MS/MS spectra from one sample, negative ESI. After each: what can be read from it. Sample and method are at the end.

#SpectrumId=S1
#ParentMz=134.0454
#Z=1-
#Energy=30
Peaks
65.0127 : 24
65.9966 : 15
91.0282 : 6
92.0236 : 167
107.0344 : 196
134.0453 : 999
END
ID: Neutral losses: HCN to 107.0344. Ion formula probably C4H8NO4-. May be an in-source fragment. Confidence 0.84. It comes off at 8.8 min.

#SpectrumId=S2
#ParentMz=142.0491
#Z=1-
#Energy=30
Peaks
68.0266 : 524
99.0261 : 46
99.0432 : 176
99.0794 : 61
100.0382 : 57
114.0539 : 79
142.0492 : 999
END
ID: Neutral losses: CO to 114.0539, C2H2O to 100.0382, HNCO to 99.0432. Formula: undetermined. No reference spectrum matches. It comes off at 8.8 min.

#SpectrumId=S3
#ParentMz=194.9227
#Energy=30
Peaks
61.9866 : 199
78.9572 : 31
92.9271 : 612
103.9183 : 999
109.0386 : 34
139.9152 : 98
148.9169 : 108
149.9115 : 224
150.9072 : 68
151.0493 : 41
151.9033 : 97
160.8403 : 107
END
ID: Reads as inorganic or metal-containing ion. Confidence 0.80. It comes off at 8.8 min.

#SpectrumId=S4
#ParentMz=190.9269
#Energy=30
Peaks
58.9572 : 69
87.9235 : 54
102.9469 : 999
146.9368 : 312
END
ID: Reads as inorganic or metal-containing ion. Confidence 0.80. It comes off at 8.8 min.

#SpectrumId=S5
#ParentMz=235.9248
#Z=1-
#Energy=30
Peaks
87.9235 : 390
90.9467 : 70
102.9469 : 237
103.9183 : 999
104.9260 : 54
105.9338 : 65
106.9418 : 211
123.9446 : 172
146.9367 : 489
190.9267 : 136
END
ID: Reads as inorganic or metal-containing ion. Confidence 0.80. It comes off at 8.8 min.

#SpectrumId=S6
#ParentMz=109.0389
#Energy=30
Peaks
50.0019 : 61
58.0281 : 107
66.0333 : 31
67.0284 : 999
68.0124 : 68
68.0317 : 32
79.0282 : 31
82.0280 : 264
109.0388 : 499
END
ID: Neutral losses: HCN to 82.0280, C2H2O to 67.0284. Formula: undetermined. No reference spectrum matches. It comes off at 8.8 min.

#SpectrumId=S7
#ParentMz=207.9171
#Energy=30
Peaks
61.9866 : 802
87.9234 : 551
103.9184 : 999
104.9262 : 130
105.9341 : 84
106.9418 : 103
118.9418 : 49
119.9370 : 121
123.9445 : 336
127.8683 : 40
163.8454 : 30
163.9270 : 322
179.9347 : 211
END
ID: Reads as inorganic or metal-containing ion. Confidence 0.80. The spectrum may be mixed. It comes off at 8.8 min.

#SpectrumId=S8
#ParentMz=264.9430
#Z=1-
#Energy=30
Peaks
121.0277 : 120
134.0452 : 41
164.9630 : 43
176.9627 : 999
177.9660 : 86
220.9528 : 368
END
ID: Reads as inorganic or metal-containing ion. Confidence 0.80. It comes off at 8.8 min.

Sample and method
Sample origin: Homo sapiens
Time: 72 h pyruvate deprivation
Method: negative mode, HSS T3 reversed phase
Material: colorectal cancer cells
Genotype: SIRT3 knockdown (shSIRT3)
Treatment: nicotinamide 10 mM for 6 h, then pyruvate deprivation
Strain: RKO
Data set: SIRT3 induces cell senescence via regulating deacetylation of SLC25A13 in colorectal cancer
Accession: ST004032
